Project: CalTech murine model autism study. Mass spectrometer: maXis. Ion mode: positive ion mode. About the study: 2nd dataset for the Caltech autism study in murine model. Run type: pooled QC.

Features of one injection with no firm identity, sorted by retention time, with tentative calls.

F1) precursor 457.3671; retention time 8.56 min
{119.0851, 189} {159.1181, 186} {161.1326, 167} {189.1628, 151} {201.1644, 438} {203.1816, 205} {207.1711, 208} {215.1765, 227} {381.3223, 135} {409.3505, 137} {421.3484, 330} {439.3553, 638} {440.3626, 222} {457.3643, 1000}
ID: The ion is C30H49O3+. This scan alone may not settle the call.

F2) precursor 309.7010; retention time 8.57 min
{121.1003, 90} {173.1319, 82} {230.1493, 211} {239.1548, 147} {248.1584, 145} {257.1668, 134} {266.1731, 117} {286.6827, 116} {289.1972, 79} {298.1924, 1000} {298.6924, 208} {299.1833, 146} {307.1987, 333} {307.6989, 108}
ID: Unassigned.

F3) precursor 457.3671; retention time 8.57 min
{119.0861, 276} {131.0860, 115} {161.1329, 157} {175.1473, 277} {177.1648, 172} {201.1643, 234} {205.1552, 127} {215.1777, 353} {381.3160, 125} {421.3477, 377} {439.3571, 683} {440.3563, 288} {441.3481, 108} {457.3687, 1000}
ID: Ion C30H49O3+, likely [M+H]+ of C30H48O3; structure open.
Assigned peaks: m/z 457.3687 C30H49O3+ precursor; m/z 439.3571 C30H47O2+ loss of H2O; m/z 421.3477 C30H45O+ loss of 2 H2O; m/z 381.3160 C27H41O+ loss of C3H8O2; m/z 201.1643 C15H21+; m/z 175.1473 C13H19+; m/z 161.1329 C12H17+; m/z 131.0860 C10H11+; m/z 119.0861 C9H11+

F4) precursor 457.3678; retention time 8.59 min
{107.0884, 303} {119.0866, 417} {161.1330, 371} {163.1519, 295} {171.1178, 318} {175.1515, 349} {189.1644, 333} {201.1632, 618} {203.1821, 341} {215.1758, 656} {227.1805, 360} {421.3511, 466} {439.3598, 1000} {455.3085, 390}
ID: The ion is C30H49O3+.

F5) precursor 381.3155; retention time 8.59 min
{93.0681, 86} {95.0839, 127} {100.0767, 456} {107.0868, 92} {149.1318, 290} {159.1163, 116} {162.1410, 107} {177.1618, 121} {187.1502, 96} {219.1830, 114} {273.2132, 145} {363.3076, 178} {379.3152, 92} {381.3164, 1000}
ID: Best ion formula, uncertain: C27H41O+. This scan alone may not settle the call.

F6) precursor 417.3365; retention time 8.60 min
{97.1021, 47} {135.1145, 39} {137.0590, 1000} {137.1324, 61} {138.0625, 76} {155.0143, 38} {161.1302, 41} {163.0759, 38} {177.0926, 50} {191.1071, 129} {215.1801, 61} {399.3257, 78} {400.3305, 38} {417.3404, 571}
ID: Tentative formulas, best first: C27H45O3+ 0.94. If C27H45O3+: assigned ions: 399.3257 C27H43O2+, 215.1801 C16H23+, 191.1071 C12H15O2+, 137.1324 C10H17+, 137.0590 C8H9O2+.

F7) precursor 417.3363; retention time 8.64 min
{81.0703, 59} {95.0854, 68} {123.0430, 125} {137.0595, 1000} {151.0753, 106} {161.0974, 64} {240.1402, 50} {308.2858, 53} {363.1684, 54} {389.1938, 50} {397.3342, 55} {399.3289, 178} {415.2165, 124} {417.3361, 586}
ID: Ion C27H45O3+, likely [M+H]+ of C27H44O3; structure open.
Assigned peaks: m/z 417.3361 C27H45O3+ precursor; m/z 151.0753 C9H11O2+; m/z 137.0595 C8H9O2+; m/z 123.0430 C7H7O2+; m/z 95.0854 C7H11+; m/z 81.0703 C6H9+

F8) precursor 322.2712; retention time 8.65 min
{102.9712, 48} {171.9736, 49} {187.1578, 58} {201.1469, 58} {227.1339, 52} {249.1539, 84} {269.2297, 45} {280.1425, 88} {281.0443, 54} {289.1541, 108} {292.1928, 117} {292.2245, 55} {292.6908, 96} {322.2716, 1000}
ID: Best ion formula, uncertain: C18H37NNaO2+. This ion alone may not settle the call.

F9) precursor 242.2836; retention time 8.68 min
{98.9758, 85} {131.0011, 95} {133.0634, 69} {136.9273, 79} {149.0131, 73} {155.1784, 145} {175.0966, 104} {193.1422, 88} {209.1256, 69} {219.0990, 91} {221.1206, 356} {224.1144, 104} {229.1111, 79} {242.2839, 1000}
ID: Best ion formula, uncertain: C16H36N+.

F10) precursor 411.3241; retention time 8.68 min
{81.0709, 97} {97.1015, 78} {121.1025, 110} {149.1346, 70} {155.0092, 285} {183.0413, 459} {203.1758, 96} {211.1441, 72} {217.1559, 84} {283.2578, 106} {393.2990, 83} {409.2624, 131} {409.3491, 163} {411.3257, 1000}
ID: Best ion formula, uncertain: C28H43O2+. This scan alone may not settle the call.

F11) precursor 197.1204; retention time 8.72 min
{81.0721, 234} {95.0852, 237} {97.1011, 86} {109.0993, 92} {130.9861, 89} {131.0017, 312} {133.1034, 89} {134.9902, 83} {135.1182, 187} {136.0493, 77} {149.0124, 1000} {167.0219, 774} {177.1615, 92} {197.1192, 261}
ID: Unknown.

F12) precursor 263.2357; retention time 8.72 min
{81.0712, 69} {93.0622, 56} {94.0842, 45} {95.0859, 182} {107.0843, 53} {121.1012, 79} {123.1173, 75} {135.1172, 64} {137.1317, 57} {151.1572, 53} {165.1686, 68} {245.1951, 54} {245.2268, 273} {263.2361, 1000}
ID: The ion is C18H31O+. Possibly formed in the source.

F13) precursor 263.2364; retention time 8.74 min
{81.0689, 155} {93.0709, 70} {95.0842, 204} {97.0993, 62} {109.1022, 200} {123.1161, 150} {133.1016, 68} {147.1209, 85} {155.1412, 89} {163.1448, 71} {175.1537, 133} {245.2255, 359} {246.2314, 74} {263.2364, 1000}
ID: The ion is C18H31O+. This scan alone may not settle the call.

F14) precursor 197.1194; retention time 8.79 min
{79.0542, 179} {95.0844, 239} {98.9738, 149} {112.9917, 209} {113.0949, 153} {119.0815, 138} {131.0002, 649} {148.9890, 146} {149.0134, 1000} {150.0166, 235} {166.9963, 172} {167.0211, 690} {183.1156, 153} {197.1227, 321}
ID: Unassigned.

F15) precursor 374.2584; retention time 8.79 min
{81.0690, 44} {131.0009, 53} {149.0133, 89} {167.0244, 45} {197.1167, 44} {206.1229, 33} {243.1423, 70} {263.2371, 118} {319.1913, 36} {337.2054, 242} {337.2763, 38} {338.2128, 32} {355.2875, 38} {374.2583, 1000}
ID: Fragments with one fitting formula: 81.0690 C6H9+.

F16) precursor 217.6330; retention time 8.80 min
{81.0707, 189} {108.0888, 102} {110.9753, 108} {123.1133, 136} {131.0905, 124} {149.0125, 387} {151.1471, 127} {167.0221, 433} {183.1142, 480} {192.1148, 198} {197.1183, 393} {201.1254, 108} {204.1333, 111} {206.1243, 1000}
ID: Unknown.

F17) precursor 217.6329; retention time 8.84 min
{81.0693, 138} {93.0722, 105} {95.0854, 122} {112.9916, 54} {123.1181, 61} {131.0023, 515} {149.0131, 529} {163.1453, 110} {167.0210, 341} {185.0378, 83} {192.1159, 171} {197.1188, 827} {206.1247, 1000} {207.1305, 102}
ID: No confident match or formula.

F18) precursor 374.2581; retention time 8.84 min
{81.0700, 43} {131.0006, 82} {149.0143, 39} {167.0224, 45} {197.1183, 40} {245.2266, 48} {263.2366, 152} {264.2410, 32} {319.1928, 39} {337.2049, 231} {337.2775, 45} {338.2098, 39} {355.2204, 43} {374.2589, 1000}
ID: Fragments with one fitting formula: 81.0700 C6H9+.

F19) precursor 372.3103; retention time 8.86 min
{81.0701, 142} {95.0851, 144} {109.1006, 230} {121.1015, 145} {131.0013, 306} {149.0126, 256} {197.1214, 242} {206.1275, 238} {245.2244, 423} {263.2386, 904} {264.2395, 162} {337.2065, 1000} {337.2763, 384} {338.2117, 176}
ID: The ion is C21H42NO4+. This scan alone may not settle the call.

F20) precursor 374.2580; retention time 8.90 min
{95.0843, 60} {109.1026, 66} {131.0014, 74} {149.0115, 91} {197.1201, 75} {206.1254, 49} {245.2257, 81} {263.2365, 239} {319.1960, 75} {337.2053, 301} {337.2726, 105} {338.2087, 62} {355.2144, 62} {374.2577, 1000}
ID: Not annotated.

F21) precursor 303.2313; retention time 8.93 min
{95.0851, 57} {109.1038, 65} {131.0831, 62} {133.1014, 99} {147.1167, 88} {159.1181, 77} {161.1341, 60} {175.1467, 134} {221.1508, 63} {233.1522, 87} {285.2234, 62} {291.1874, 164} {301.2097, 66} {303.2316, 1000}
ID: The ion is C20H31O2+.

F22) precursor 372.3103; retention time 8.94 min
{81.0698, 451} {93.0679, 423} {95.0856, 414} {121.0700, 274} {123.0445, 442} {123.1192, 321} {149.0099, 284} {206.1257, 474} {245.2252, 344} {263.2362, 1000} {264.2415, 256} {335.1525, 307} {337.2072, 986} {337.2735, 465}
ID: The ion is C21H42NO4+. Much of the strong signal is not assigned to this ion.

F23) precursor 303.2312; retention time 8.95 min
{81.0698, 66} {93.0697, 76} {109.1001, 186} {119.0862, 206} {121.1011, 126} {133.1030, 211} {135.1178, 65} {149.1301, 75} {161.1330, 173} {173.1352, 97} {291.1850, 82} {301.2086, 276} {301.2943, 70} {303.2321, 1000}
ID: The ion is C20H31O2+.

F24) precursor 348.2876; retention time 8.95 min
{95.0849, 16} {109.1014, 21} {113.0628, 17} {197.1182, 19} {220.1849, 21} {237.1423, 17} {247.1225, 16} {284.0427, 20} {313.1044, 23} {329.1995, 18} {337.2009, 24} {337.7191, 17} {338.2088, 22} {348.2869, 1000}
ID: The ion is C20H39NNaO2+. This ion alone may not settle the call.

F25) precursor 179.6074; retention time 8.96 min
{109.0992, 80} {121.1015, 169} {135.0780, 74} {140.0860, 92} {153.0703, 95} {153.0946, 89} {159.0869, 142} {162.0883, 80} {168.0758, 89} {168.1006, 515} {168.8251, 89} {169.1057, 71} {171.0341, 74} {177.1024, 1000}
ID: Unassigned.

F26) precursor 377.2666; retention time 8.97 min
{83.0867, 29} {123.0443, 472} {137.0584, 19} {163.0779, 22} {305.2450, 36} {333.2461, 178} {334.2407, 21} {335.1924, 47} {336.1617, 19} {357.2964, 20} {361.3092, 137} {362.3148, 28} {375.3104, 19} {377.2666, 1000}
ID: Best ion formula, uncertain: C21H38NaO4+. This scan alone may not settle the call.
Assigned peaks: m/z 377.2666 C21H38NaO4+ precursor; m/z 305.2450 C18H34NaO2+ loss of C3H4O2; m/z 123.0443 C7H7O2+

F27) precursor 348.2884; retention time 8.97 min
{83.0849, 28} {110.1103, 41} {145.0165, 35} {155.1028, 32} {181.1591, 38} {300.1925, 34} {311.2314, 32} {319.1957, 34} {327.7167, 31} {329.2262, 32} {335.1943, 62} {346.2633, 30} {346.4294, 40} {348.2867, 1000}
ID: Fragments with one fitting formula: 83.0849 C6H11+.

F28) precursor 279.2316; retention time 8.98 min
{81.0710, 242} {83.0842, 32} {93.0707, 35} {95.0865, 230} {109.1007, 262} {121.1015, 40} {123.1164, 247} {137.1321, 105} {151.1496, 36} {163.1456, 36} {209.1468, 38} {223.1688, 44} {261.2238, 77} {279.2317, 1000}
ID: Ion C18H31O2+, likely [M+H]+ of C18H30O2; structure open. This scan alone may not settle the call.
Assigned peaks: m/z 279.2317 C18H31O2+ precursor; m/z 223.1688 C14H23O2+ loss of C4H8; m/z 137.1321 C10H17+; m/z 123.1164 C9H15+; m/z 121.1015 C9H13+; m/z 109.1007 C8H13+; m/z 93.0707 C7H9+

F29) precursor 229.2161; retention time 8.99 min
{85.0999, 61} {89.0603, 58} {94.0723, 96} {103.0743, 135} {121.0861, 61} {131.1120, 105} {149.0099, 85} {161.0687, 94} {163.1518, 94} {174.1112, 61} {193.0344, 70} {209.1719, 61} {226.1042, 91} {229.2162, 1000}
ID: The ion is C14H29O2+. This scan alone may not settle the call.
